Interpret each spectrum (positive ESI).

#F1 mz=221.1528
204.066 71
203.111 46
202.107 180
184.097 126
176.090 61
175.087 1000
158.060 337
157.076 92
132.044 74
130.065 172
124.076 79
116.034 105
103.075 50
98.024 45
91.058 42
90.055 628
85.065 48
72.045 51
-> Best ion formula, uncertain: C14H21O2+. A better scan would help confirm this. Much of the strong signal is not assigned to this ion. Observed at 0.5 min.

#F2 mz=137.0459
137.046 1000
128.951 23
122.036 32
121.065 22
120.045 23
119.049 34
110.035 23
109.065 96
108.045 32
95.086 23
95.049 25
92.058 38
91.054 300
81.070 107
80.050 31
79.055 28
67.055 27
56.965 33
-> C5H5N4O+; most likely C5H4N4O as [M+H]+. No structure assigned. Observed at 0.6 min.

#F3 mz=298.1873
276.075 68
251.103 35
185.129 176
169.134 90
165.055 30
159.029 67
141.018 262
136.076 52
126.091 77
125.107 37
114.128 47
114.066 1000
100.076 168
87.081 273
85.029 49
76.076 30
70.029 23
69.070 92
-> Low-mass fragments fit 169.134 C9H17N2O+, 87.081 C5H11O+, 69.070 C5H9+. Tentative formulas, best first: C13H24N5O3+, score 0.11. Observed at 0.6 min.

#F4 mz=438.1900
438.188 233 (C20H28N3O8+ (precursor))
342.146 170 (C18H20N3O4+ (C2H8O4 lost))
300.134 1000 (C16H18N3O3+)
294.133 193 (C15H20NO5+)
276.123 224 (C15H18NO4+)
261.124 277 (C14H17N2O3+)
259.108 303 (C14H15N2O3+)
258.112 284 (C15H16NO3+)
204.087 299 (C8H14NO5+)
186.076 147 (C8H12NO4+)
184.076 221 (C12H10NO+)
183.092 838 (C12H11N2+)
168.081 219 (C12H10N+)
156.081 774 (C11H10N+)
144.081 588 (C10H10N+)
130.065 206 (C9H8N+)
126.055 381 (C6H8NO2+)
121.029 206 (C7H5O2+)
-> C20H28N3O8+; most likely C20H27N3O8 as [M+H]+. No structure assigned. A better scan would help confirm this. Estimated probability 0.80. Observed at 0.7 min.

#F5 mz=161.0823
161.082 1000 (C8H9N4+ (precursor))
134.071 189 (C7H8N3+ (HCN lost))
134.060 83
121.064 284 (C6H7N3+•)
120.056 965 (C6H6N3+ (C2H3N lost))
119.060 210 (C7H7N2+ (CH2N2 lost))
118.065 66
111.055 104
105.034 542
96.044 267
95.060 180 (C5H7N2+ (C3H2N2 lost))
93.045 667 (C5H5N2+ (C3H4N2 lost))
92.049 107 (C6H6N+ (C2H3N3 lost))
79.029 144 (C4H3N2+ (C4H6N2 lost))
69.045 91 (C3H5N2+ (C5H4N2 lost))
68.050 375 (C4H6N+ (C4H3N3 lost))
67.029 68 (C3H3N2+ (C5H6N2 lost))
54.034 117 (C3H4N+)
-> Best ion formula, uncertain: C8H9N4+. Estimated probability 0.78. Observed at 0.4 min.

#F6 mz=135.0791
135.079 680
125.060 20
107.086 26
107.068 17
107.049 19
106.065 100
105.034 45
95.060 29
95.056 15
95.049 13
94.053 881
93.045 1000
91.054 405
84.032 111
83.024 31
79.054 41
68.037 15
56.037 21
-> Low-mass fragments fit 106.065 C7H8N+, 93.045 C5H5N2+, 91.054 C7H7+. Commonly read as 91.054 (benzyl or tropylium), though other structures fit. Observed at 0.5 min.

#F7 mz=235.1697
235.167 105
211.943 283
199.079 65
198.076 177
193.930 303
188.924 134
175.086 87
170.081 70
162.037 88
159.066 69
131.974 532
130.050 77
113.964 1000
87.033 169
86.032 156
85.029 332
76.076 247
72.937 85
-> Best ion formula, uncertain: C15H23O2+. Much of the strong signal is not assigned to this ion. Observed at 0.5 min.

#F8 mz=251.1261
233.117 99
209.117 1000 (C12H17O3+ (H3NaO lost))
177.055 94
159.117 66 (C12H15+ (H5NaO4 lost))
155.086 66 (C12H11+ (H9NaO4 lost))
153.055 80 (C8H9O3+ (C4H11NaO lost))
147.080 88 (C10H11O+)
135.117 85 (C10H15+)
129.070 98 (C10H9+)
121.102 68 (C9H13+)
119.086 70 (C9H11+)
105.070 100 (C8H9+)
95.086 76 (C7H11+)
93.070 97 (C7H9+)
91.054 103 (C7H7+)
85.029 110 (C4H5O2+)
83.049 75 (C5H7O+)
69.071 67 (C5H9+)
-> C12H20NaO4+; most likely C12H20O4 as [M+Na]+. No structure assigned. Another ion of the same compound would help confirm this. Estimated probability 0.74. Observed at 0.5 min.

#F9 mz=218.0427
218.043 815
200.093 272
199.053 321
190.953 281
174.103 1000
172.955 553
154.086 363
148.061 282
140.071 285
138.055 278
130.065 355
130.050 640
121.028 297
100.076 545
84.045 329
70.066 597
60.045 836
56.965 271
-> Composition C9H9NNaO4+; not identified further. Another ion of the same compound would help confirm this. Observed at 0.7 min.

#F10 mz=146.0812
146.081 30 (C6H12NO3+ (precursor))
128.071 22
127.095 68
122.019 45
118.967 31
118.065 20
104.071 32
100.112 116
100.076 26
86.060 33
85.065 32
85.029 12
81.070 17
76.040 1000 (C2H6NO2+ (C4H6O lost))
72.081 76 (C4H10N+ (C2H2O3 lost))
71.049 406 (C4H7O+ (C2H5NO2 lost))
69.034 20
55.055 13
-> [M+H]+ of C6H11NO3; best candidate, uncertain: N-Isobutyrylglycine, CC(C)C(=O)NCC(=O)O. Class: Carboxylic acids and derivatives. Estimated probability 0.65. Observed at 0.5 min.
Possible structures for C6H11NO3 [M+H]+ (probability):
0.65 N-Isobutyrylglycine, CC(C)C(=O)NCC(=O)O
0.11 N-butyrylglycine, CCCC(=O)NCC(=O)O
0.24 not listed

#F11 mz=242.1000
242.100 1000 (C9H17NNaO5+ (precursor))
225.160 21
224.090 102 (C9H15NNaO4+ (H2O lost))
223.109 22
201.007 22
178.086 58
162.111 35
161.108 132
153.052 88 (C6H10NaO3+ (C3H7NO2 lost))
144.081 43
134.097 46
132.081 28 (C9H10N+)
128.046 15
120.081 17 (C8H10N+)
116.071 25 (C5H10NO2+)
112.037 90 (C3H7NNaO2+)
84.081 31 (C5H10N+)
70.066 47 (C4H8N+)
-> Composition C9H17NNaO5+; not identified further. Estimated probability 0.99. Observed at 0.6 min.

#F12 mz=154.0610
154.061 49 (C6H8N3O2+ (precursor))
150.007 13
136.076 11
136.039 127
131.974 54
125.071 23
113.964 101
113.054 23
112.051 1000 (C4H6N3O+ (C2H2O lost))
111.044 14
109.076 11
109.065 12
90.948 22
81.070 14
72.937 49
56.965 15
-> [M+H]+ of C6H7N3O2; best candidate, uncertain: N-(2-oxo-1H-pyrimidin-6-yl)acetamide, CC(=O)Nc1ccnc(=O)[nH]1. Estimated probability 0.50. Observed at 0.6 min.
Possible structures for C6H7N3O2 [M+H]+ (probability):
0.50 N-(2-oxo-1H-pyrimidin-6-yl)acetamide, CC(=O)Nc1ccnc(=O)[nH]1
0.50 not listed

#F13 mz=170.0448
170.045 30 (C7H8NO4+ (precursor))
152.071 47
152.034 38
128.071 39
126.103 15
124.087 70
124.076 26
124.039 420 (C6H6NO2+ (CH2O2 lost))
111.044 20
110.060 15
109.076 41
100.076 30
96.068 25
96.016 24
95.013 1000 (C5H3O2+ from *C(=O)c1ccco1)
94.029 192 (C5H4NO+ (C2H4O3 lost))
81.070 26
70.065 38
-> [M+H]+ of C7H7NO4, probably N-(2-furoyl)glycine, O=C(O)CNC(=O)c1ccco1. Estimated probability 0.80. Observed at 0.6 min.
Possible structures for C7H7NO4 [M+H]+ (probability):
0.80 N-(2-furoyl)glycine, O=C(O)CNC(=O)c1ccco1
0.20 not listed

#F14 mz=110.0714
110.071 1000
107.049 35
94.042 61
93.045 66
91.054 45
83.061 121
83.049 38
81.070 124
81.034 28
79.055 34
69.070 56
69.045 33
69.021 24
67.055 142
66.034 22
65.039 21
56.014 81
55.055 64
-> C5H8N3+; most likely C5H7N3 as [M+H]+. No structure assigned. Observed at 0.4 min.

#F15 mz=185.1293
185.129 209 (C9H17N2O2+ (precursor))
170.058 70
153.055 47
143.118 136 (C7H15N2O+ (C2H2O lost))
139.112 35
126.091 1000 (C7H12NO+ (C2H5NO lost))
125.107 232 (C7H13N2+ (C2H4O2 lost))
125.060 34
121.101 44
109.065 31
107.086 30
100.076 59 (C5H10NO+ (C4H7NO lost))
98.060 55 (C5H8NO+ (C4H9NO lost))
97.101 29
93.070 31
83.086 85 (C6H11+)
69.070 72 (C5H9+)
55.055 49 (C4H7+)
-> C9H17N2O2+; most likely C9H16N2O2 as [M+H]+. No structure assigned. Estimated probability 0.81. Observed at 0.4 min.
Possible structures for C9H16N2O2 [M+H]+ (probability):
0.36 N-[3-(2-oxopyrrolidin-1-yl)propyl]acetamide, CC(=O)NCCCN1CCCC1=O
0.64 not listed

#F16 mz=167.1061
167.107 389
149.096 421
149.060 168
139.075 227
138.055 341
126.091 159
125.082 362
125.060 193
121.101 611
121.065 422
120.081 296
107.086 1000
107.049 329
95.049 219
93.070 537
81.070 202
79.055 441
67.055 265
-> Losses from the precursor: H2O to 149.096, CH2O2 to 121.101, C2H6O to 121.065, C2H4O2 to 107.086. Low-mass fragments fit 149.096 C10H13O+, 121.101 C9H13+, 120.081 C8H10N+, 107.086 C8H11+, 107.049 C7H7O+, 95.049 C6H7O+, 93.070 C7H9+, 81.070 C6H9+, 79.055 C6H7+, 67.055 C5H7+. Commonly read as 120.081 (phenylalanine immonium), though other structures fit. Observed at 0.5 min.

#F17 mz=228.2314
228.232 1000 (C14H30NO+ (precursor))
167.071 101
151.039 348
121.101 100 (C9H13+)
109.101 95 (C8H13+)
109.065 37
105.034 138
97.102 45 (C7H13+)
95.086 94 (C7H11+)
93.070 51 (C7H9+)
85.028 42
83.086 96 (C6H11+)
81.070 53 (C6H9+)
71.086 44 (C5H11+)
69.070 129 (C5H9+)
67.055 48 (C5H7+)
57.070 113 (C4H9+)
55.055 59 (C4H7+)
-> Composition C14H30NO+; not identified further. A better scan would help confirm this. Estimated probability 0.91. Observed at 0.5 min.

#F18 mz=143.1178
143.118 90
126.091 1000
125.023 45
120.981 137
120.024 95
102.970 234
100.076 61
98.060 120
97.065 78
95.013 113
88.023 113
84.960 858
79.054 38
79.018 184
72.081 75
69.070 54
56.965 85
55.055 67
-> Composition C7H15N2O+; not identified further. Much of the strong signal is not assigned to this ion. Observed at 0.7 min.

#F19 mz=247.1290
247.128 197 (C10H19N2O5+ (precursor))
231.069 70
230.102 180 (C10H16NO5+ (NH3 lost))
201.123 150 (C9H17N2O3+ (CH2O2 lost))
184.097 295 (C9H14NO3+ (CH5NO2 lost))
156.102 63 (C8H14NO2+ (C2H5NO3 lost))
136.076 129 (C8H10NO+)
132.102 57 (C6H14NO2+)
130.050 225 (C5H8NO3+)
129.066 231 (C5H9N2O2+)
118.086 810 (C5H12NO2+)
107.049 76 (C7H7O+)
102.055 69 (C4H8NO2+)
91.054 306 (C7H7+)
86.097 190 (C5H12N+)
84.045 594 (C4H6NO+)
72.081 1000 (C4H10N+)
70.029 57 (C3H4NO+)
-> [M+H]+ of C10H18N2O5; a weak lead is gamma-glutamylvaline, CC(C)C(NC(=O)CCC(N)C(=O)O)C(=O)O or something close to it. Estimated probability 0.50. Observed at 0.5 min.
Possible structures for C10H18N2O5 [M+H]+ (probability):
0.26 gamma-glutamylvaline, CC(C)C(NC(=O)CCC(N)C(=O)O)C(=O)O
0.06 2-amino-5-[[(1S)-1-carboxybutyl]amino]-5-oxopentanoic acid, CCCC(NC(=O)CCC(N)C(=O)O)C(=O)O
0.68 not listed

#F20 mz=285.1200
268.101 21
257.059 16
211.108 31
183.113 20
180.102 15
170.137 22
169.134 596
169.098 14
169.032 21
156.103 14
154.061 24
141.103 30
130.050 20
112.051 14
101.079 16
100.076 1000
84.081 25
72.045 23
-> Low-mass fragments fit 100.076 C5H10NO+. Tentative formulas, best first: C11H17N4O5+, score 0.15. Observed at 0.7 min.

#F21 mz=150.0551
150.055 273 (C8H8NO2+ (precursor))
134.097 268
133.048 48
132.044 1000 (C8H6NO+ (H2O lost))
130.052 21
128.019 27
123.081 34
122.060 50 (C7H8NO+ (CO lost))
122.019 64
105.070 29
105.034 98 (C7H5O+ (CH3NO lost))
104.049 28
99.003 20
95.049 49 (C6H7O+ (C2HNO lost))
79.054 20
76.076 25
56.965 35
55.018 21
-> C8H8NO2+; most likely C8H7NO2 as [M+H]+. No structure assigned. Estimated probability 0.83. Observed at 0.6 min.

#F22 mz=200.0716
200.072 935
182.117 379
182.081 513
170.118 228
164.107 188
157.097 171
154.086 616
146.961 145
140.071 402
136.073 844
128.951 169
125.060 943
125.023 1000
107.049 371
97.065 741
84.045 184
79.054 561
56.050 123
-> Composition C7H15NNaO2S+; not identified further. Another ion of the same compound would help confirm this. Observed at 0.6 min.

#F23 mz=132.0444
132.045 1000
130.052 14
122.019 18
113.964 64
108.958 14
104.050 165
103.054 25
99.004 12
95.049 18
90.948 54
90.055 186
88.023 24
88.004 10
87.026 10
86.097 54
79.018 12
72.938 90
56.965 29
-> Composition C8H6NO+; not identified further. Another ion of the same compound would help confirm this. Observed at 0.7 min.

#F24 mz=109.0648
109.065 1000 (C7H9O+ (precursor))
107.049 191
94.041 157 (C6H6O+•)
93.045 25
91.054 124 (C7H7+ (H2O lost))
83.061 25
81.070 306 (C6H9+ (CO lost))
81.034 80 (C5H5O+ (C2H4 lost))
80.062 29
80.058 80
79.054 120 (C6H7+ (CH2O lost))
68.033 29
67.055 307 (C5H7+ (C2H2O lost))
67.029 418
65.039 30 (C5H5+ (C2H4O lost))
56.014 67
55.055 18 (C4H7+ (C3H2O lost))
53.039 30 (C4H5+ (C3H4O lost))
-> Composition C7H9O+; not identified further. May be an in-source fragment. Estimated probability 1.00. Observed at 0.4 min.

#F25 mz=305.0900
240.134 42
227.092 24
201.123 108 (C9H17N2O3+)
173.056 37
161.081 24
145.061 49 (C5H9N2O3+)
143.118 50 (C7H15N2O+)
143.070 61 (C7H11O3+)
141.018 86 (C6H5O4+)
132.102 93 (C6H14NO2+)
129.055 1000 (C6H9O3+)
127.050 35
125.060 77 (C7H9O2+)
101.060 46 (C5H9O2+)
86.097 231 (C5H12N+)
85.029 158 (C4H5O2+)
70.029 33
60.081 34
-> Best ion formula, uncertain: C13H18KN2O4+. Another ion of the same compound would help confirm this. Estimated probability 0.60. Observed at 0.7 min.

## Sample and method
Organism: Homo sapiens
Acquired on: Q Exactive
Study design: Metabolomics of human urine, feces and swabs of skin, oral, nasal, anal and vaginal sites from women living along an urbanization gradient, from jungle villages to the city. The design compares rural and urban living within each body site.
Run details: method: C18 positive ESI, Q Exactive; clinical group: healthy; extract: methanol; material: urine
Dataset: Amerindians UrbanizationGradient
Accession: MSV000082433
